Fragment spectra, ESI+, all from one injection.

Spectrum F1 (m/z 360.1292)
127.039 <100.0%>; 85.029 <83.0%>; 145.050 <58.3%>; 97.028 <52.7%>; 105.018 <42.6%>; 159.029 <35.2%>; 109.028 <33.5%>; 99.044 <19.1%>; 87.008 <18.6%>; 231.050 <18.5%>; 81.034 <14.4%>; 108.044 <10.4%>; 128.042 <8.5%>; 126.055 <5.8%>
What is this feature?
[M+NH4]+ of C15H18O9; probably O=C(O)CC(=O)OCC1OC(Oc2ccccc2)C(O)C(O)C1O or a near isomer. Confidence 0.72. RT 131 s.
Peaks:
81.034 C5H5O+
85.029 C4H5O2+
87.008 C3H3O3+
97.028 C5H5O2+
99.044 C5H7O2+
105.018 C3H5O4+
109.028 C6H5O2+
127.039 C6H7O3+
145.050 C6H9O4+
159.029 C6H7O5+
231.050 C9H11O7+
Chance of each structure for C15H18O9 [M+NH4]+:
72% O=C(O)CC(=O)OCC1OC(Oc2ccccc2)C(O)C(O)C1O
28% not listed

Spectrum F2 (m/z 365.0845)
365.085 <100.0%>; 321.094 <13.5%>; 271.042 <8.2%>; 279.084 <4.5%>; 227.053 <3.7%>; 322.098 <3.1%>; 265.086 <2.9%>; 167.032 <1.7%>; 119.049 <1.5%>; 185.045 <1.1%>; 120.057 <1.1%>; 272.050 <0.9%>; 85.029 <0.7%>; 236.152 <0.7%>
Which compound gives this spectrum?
Tentatively O=C(O)CC(=O)OCC1OC(Oc2ccccc2)C(O)C(O)C1O or a related isomer (C15H18O9, [M+Na]+). Confidence 0.68. RT 131 s.
Peaks:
85.029 C4H5O2+
119.049 C8H7O+
167.032 C6H8NaO4+
185.045 C8H9O5+
227.053 C8H12NaO6+
271.042 C9H12NaO8+ loss of C6H6O
279.084 C12H16NaO6+ loss of C3H2O3
321.094 C14H18NaO7+ loss of CO2
365.085 C15H18NaO9+ precursor
Chance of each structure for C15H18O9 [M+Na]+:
68% O=C(O)CC(=O)OCC1OC(Oc2ccccc2)C(O)C(O)C1O
32% not listed

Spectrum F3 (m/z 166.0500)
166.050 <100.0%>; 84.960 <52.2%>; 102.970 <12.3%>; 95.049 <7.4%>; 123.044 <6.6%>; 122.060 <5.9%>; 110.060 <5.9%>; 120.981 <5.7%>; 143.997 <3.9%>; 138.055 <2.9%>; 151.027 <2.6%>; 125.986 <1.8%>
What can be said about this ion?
Ion formula C8H8NO3+; adduct and structure open. Possibly formed in the source. RT 132 s.

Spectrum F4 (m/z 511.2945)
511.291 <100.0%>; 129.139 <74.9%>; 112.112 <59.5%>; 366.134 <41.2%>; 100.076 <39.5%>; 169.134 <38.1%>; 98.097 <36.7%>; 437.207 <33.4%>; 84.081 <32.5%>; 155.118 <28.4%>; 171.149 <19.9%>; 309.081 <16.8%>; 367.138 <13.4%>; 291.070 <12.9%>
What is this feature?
Small ions: 171.149 C9H19N2O+, 169.134 C9H17N2O+, 155.118 C8H15N2O+, 129.139 C7H17N2+, 112.112 C7H14N+, 100.076 C5H10NO+, 98.097 C6H12N+, 84.081 C5H10N+. Often a marker: 84.081 (lysine or pipecolate immonium); isomers are possible. No confident formula. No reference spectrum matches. RT 133 s.

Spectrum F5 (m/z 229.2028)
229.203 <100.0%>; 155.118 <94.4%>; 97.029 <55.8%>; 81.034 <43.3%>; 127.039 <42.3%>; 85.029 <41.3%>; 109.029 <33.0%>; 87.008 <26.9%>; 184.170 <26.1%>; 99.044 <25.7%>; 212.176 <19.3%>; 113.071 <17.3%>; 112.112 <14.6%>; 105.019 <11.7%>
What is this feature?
Ion formula C11H25N4O+; adduct and structure open. A better scan would help confirm this. RT 133 s.

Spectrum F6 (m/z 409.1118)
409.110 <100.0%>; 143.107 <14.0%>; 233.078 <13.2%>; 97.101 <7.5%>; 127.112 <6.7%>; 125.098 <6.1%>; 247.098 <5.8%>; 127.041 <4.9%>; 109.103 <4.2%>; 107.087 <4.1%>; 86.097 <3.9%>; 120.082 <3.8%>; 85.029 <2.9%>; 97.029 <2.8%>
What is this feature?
Neutral losses: C6H8O6 to 233.078. Small ions: 143.107 C8H15O2+, 127.112 C8H15O+, 97.101 C7H13+, 97.029 C5H5O2+, 85.029 C4H5O2+. No confident formula. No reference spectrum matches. RT 135 s.

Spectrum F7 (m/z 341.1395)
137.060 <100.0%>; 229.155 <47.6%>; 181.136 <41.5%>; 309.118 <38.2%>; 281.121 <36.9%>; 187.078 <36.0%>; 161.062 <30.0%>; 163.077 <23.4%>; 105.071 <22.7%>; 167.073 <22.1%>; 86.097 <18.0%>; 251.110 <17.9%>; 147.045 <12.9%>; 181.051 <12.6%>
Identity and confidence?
Small ions: 86.097 C5H12N+. Often a marker: 86.097 (leucine or isoleucine immonium); isomers are possible. No confident formula. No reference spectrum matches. RT 136 s.

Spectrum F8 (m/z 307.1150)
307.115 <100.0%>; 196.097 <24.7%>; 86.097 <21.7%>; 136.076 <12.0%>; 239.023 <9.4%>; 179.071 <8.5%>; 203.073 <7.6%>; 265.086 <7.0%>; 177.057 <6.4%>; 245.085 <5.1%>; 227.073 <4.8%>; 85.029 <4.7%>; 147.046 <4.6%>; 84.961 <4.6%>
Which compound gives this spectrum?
Small ions: 136.076 C8H10NO+, 86.097 C5H12N+. Often a marker: 136.076 (tyrosine immonium), 86.097 (leucine or isoleucine immonium); isomers are possible. No confident formula. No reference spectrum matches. RT 136 s.

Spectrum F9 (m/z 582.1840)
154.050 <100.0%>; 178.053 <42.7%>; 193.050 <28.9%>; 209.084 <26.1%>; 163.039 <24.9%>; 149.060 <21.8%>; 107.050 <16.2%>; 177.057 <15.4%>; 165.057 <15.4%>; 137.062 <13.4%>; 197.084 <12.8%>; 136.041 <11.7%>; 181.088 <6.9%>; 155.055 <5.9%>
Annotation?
Ion formula probably C26H32NO14+. A better scan would help confirm this. Confidence 0.70. RT 137 s.
Peaks:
149.060 C9H9O2+
154.050 C7H8NO3+
163.039 C9H7O3+
165.057 C12H7N+•
177.057 C13H7N+•
193.050 C10H9O4+
197.084 C13H11NO+•
209.084 C14H11NO+•

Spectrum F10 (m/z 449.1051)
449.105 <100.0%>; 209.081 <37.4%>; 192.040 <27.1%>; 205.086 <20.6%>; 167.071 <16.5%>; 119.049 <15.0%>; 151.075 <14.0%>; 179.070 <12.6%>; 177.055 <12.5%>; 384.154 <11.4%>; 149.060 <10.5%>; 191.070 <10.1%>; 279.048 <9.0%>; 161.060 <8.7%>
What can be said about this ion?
Candidate ion formulas, none certain: C19H22NaO11+ (88% of fragment height); C17H25N2O8S2+ (96% of fragment height). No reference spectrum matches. RT 137 s.

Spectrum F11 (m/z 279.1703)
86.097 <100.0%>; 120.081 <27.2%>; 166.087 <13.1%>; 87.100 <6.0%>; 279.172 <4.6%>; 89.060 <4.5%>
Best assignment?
Tentatively H-Leu-Phe-OH, CC(C)CC(N)C(=O)NC(Cc1ccccc1)C(=O)O or a related isomer (C15H22N2O3, [M+H]+). Class: Carboxylic acids and derivatives. Confidence 0.52. RT 137 s.
Peaks:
86.097 C5H12N+
120.081 C8H10N+
166.087 C9H12NO2+
279.172 C15H23N2O3+ precursor
Chance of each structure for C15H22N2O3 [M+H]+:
52% H-Leu-Phe-OH, CC(C)CC(N)C(=O)NC(Cc1ccccc1)C(=O)O
6% H-Ile-Phe, CCC(C)C(N)C(=O)NC(Cc1ccccc1)C(=O)O
42% not listed

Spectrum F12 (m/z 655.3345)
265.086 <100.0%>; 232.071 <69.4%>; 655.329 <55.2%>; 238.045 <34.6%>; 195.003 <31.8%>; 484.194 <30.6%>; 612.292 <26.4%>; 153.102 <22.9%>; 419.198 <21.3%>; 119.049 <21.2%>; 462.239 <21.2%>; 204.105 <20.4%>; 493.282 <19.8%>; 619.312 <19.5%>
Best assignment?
Neutral losses: 2 H2O to 619.312, C6H10O5 to 493.282. Small ions: 153.102 C8H13N2O+. No confident formula. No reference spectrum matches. RT 137 s.

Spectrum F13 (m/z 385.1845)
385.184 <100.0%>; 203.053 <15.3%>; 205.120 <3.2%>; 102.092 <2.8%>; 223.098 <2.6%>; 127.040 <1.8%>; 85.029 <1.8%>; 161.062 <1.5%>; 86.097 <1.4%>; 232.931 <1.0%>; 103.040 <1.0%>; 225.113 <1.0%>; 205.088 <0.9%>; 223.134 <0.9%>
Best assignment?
Ion formula probably C17H30NaO8+. Confidence 0.51. RT 138 s.
Peaks:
85.029 C4H5O2+
103.040 C4H7O3+
203.053 C6H12NaO6+
205.120 C11H18NaO2+
223.134 C13H19O3+
225.113 C12H17O4+
385.184 C17H30NaO8+ precursor

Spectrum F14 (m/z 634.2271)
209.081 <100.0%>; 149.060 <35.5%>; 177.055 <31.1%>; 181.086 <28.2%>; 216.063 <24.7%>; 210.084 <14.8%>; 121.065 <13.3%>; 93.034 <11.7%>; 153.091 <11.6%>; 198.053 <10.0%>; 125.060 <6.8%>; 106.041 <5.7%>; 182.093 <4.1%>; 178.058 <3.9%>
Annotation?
Small ions: 125.060 C7H9O2+, 121.065 C8H9O+, 93.034 C6H5O+. No confident formula. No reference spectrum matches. RT 138 s.

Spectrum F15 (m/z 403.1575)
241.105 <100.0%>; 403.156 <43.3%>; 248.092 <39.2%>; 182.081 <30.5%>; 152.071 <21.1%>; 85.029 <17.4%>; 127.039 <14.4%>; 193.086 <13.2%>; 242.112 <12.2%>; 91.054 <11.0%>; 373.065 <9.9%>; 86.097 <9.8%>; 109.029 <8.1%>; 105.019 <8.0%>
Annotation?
Ion C16H28NaO10+, likely [M+Na]+ of C16H28O10; structure open. Confidence 0.81. RT 138 s.
Peaks:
85.029 C4H5O2+
91.054 C7H7+
105.019 C3H5O4+
109.029 C6H5O2+
127.039 C6H7O3+
193.086 C11H13O3+
241.105 C10H18NaO5+
403.156 C16H28NaO10+ precursor

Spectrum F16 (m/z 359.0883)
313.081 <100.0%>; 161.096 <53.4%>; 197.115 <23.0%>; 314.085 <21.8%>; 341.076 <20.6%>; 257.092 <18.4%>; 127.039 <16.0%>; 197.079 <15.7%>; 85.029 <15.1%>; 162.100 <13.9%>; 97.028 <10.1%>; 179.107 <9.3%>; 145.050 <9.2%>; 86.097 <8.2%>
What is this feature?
Candidate ion formulas, none certain: C12H20N2NaO7S+ (85% of fragment height). The first would be C12H20N2O7S as [M+Na]+. If C12H20N2NaO7S+: main product ions: 341.076 C12H18N2NaO6S+, 313.081 C11H18N2NaO5S+, 257.092 C9H18N2NaO3S+, 197.115 C9H18NaO3+, 197.079 C8H14NaO4+, 179.107 C11H15O2+, 161.096 C11H13O+, 145.050 C6H9O4+, 127.039 C6H7O3+, 97.028 C5H5O2+, 86.097 C5H12N+, 85.029 C4H5O2+. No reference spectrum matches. RT 139 s.

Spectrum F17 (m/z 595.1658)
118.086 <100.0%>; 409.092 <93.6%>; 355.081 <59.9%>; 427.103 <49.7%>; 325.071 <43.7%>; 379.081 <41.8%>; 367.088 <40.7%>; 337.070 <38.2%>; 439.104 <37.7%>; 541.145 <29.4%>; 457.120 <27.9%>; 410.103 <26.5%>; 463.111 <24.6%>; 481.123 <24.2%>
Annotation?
Ion formula C27H31O15+; adduct and structure open. RT 139 s.

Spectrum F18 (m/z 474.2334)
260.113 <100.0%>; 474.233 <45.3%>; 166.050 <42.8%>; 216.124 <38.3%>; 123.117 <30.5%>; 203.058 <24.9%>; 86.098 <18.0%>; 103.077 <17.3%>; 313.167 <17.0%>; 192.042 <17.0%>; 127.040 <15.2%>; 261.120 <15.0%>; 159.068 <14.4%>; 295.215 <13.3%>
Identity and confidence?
Small ions: 123.117 C9H15+. No confident formula. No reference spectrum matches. RT 140 s.

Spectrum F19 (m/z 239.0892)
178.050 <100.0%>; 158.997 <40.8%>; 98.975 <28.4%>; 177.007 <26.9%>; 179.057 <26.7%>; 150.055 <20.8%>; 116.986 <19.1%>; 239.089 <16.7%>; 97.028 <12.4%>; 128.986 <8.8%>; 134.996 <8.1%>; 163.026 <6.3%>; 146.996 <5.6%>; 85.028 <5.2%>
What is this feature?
Ion formula C10H16NaO5+; adduct and structure open. Another ion of the same compound would help confirm this. Some main peaks are unassigned, so the spectrum may be mixed. RT 141 s.

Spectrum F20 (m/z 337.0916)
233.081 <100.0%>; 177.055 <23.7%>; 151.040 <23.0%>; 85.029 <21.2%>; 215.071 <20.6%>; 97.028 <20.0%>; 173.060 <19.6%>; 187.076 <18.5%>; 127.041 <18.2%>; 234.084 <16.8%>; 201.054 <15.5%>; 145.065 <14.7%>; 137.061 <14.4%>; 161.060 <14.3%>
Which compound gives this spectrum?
Probably not a sample metabolite as such: calcium adduct ion, CaC11H20N3O5Na+. Confidence 0.55. RT 141 s.

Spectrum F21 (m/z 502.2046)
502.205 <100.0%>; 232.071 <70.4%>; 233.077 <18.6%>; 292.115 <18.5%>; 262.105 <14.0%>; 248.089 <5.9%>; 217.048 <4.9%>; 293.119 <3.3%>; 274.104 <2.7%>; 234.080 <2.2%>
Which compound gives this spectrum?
Ion C24H33NNaO9+, likely [M+Na]+ of C24H33NO9; structure open. Confidence 0.79. RT 141 s.
Peaks:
217.048 C10H10NaO4+
232.071 C11H13NaO4+•
248.089 C11H15NNaO4+
262.105 C12H17NNaO4+
292.115 C13H19NNaO5+
502.205 C24H33NNaO9+ precursor
Chance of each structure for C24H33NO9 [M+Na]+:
20% COc1cc(C(NCCO)C(CO)Oc2c(OC)cc(C=CCO)cc2OC)cc(OC)c1O (in silico)
80% not listed

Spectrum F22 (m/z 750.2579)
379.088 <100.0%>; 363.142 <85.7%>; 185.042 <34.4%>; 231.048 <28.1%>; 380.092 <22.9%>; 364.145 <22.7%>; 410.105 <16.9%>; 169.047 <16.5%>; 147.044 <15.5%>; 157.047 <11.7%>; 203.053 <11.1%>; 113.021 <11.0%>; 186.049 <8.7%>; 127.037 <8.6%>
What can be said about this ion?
Candidate ion formulas, none certain: C33H45NNaO17+ (97% of fragment height). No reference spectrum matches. RT 142 s.

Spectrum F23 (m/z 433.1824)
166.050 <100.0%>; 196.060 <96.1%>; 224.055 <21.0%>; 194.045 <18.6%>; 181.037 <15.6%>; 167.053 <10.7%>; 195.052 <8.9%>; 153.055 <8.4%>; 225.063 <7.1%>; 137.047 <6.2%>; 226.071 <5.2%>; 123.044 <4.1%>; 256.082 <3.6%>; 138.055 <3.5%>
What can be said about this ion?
Ion C18H29N2O10+, likely [M+NH4]+ of C18H25NO10; structure open. Confidence 0.81. RT 143 s.
Peaks:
123.044 C7H7O2+
153.055 C8H9O3+
166.050 C8H8NO3+
181.037 C8H7NO4+•
194.045 C9H8NO4+
196.060 C9H10NO4+
224.055 C10H10NO5+
226.071 C10H12NO5+

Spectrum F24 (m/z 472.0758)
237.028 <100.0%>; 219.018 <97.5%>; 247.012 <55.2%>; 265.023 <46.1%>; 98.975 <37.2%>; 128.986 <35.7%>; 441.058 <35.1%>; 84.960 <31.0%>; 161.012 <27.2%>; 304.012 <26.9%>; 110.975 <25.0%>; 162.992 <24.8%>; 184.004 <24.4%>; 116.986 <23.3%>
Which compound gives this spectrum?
Reads as metal adduct ion. Confidence 0.78. RT 143 s.

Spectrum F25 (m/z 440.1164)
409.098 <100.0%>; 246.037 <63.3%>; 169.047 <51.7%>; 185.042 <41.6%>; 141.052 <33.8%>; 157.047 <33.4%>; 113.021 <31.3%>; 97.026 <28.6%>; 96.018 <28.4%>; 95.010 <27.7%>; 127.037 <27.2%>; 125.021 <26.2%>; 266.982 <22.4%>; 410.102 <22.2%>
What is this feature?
Ion C17H23NNaO11+, likely [M+Na]+ of C17H23NO11; structure open. Confidence 0.78. RT 144 s.
Peaks:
95.010 C3H4NaO2+
97.026 C3H6NaO2+
113.021 C3H6NaO3+
125.021 C4H6NaO3+
127.037 C4H8NaO3+
141.052 C5H10NaO3+
157.047 C5H10NaO4+
169.047 C6H10NaO4+
185.042 C6H10NaO5+
246.037 C10H9NNaO5+
409.098 C16H20NNaO10+•
Chance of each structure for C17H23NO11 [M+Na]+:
44% HDM2BOA-glucoside, COc1ccc2c(c1OC)OC(OC1OC(CO)C(O)C(O)C1O)C(=O)N2OC
56% not listed

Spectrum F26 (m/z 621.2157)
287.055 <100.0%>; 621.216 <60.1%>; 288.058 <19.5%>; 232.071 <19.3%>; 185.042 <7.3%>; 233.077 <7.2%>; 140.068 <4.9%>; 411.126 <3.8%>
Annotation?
Ion C28H38NaO14+, likely [M+Na]+ of C28H38O14; structure open. Confidence 1.00. RT 144 s.
Peaks:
185.042 C6H10NaO5+
232.071 C11H13NaO4+•
233.077 C11H14NaO4+
287.055 C15H11O6+
621.216 C28H38NaO14+ precursor
Chance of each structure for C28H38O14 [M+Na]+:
10% COc1cc(C(O)C(COC2OC(CO)C(O)C(O)C2O)Oc2c(OC)cc(CC=CO)cc2OC)cc(OC)c1O
9% COc1cc(C(OC2OC(CO)C(O)C(O)C2O)C(CO)Oc2c(OC)cc(C=CCO)cc2OC)cc(OC)c1O
4% COc1cc(C=CCO)cc(OC)c1OC(CO)C(O)c1cc(OC)c(OC2OC(CO)C(O)C(O)C2O)c(OC)c1
77% not listed

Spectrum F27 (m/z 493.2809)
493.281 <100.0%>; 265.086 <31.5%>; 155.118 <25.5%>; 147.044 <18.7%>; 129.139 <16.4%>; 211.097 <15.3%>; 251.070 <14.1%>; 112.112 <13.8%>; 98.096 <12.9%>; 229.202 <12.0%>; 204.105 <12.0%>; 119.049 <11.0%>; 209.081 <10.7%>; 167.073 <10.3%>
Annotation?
Tentatively O=C1C2c3cc(ccc3OC2c2ccc(O)cc2)C2CC(O)=NCCCN1CCCCNCCCN2 or a related isomer (C28H36N4O4, [M+H]+). Class: 2-arylbenzofuran flavonoids. Confidence 0.51. RT 145 s.
Peaks:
98.096 C6H12N+
112.112 C7H14N+
119.049 C8H7O+
129.139 C7H17N2+
147.044 C9H7O2+
155.118 C8H15N2O+
167.073 C12H9N+•
209.081 C11H13O4+
211.097 C11H15O4+
229.202 C11H25N4O+
251.070 C16H11O3+
265.086 C17H13O3+
493.281 C28H37N4O4+ precursor
Chance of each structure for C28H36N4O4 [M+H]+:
38% O=C1C2c3cc(ccc3OC2c2ccc(O)cc2)C2CC(O)=NCCCN1CCCCNCCCN2
10% O=C1CC2NCCCNCCCCN(CCCN1)C(=O)C=Cc1ccc(O)c(c1)Oc1ccc2cc1
5% O=C1CC2NCCCNCCCCN(CCCN1)C(=O)C1c3c(cccc32)OC1c1ccc(O)cc1
47% not listed

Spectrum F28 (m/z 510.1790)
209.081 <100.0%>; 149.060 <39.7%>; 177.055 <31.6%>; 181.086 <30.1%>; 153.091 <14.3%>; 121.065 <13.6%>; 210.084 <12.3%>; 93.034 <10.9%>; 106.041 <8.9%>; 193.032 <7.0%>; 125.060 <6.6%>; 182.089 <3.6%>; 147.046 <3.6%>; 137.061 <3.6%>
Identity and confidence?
Small ions: 125.060 C7H9O2+, 121.065 C8H9O+, 93.034 C6H5O+. No confident formula. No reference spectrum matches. RT 145 s.

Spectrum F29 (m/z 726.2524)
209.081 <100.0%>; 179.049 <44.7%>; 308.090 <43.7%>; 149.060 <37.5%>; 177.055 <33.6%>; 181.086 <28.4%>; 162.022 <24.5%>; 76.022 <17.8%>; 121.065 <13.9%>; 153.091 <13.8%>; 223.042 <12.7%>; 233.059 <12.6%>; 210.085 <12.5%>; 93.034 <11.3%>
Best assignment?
Ion formula probably C32H44N3O14S+. Class: Carboxylic acids and derivatives. Confidence 0.84. RT 145 s.
Peaks:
76.022 C2H6NS+
93.034 C6H5O+
121.065 C8H9O+
149.060 C9H9O2+
153.091 C9H13O2+
162.022 C5H8NO3S+
177.055 C10H9O3+
181.086 C10H13O3+
209.081 C11H13O4+
223.042 C11H11O3S+
Chance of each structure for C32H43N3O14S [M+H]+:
12% COc1cc(C(SCC(NC(=O)CCC(N)C(=O)O)C(=O)NCC(=O)O)C(CO)Oc2c(OC)cc(C=CCO)cc2OC)cc(OC)c1O (in silico)
88% not listed

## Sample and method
Organism: Zea mays with Bacillus subtilis
Instrument: Q-Exactive
Preparation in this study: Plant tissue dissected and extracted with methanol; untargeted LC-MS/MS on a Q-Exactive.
Extract: methanol
Treatment: Bacillus subtilis inoculation
Material: corn plant tissue
Project: Corn-Bacillus Interaction V
